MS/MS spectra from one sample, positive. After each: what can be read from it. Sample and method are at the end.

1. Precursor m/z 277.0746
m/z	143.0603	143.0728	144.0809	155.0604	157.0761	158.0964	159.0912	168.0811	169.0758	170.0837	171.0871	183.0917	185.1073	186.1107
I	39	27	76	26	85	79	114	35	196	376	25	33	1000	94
Probably not a sample metabolite as such: calcium adduct ion, CaC14H13N4+. (p = 0.53). tR 1613 s.

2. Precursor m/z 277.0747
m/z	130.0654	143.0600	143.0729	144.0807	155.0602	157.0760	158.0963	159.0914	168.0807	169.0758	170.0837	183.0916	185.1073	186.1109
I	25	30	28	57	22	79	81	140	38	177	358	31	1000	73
Probably not a sample metabolite as such: calcium adduct ion, CaC14H13N4+. (p = 0.53). tR 1612 s.

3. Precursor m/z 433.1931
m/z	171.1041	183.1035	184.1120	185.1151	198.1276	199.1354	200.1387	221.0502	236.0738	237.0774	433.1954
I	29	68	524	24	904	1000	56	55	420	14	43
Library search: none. No confident formula. tR 1613 s.

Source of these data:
Source given for the study: environmental samples
Run details: method: carbonyl derivatization
Dataset: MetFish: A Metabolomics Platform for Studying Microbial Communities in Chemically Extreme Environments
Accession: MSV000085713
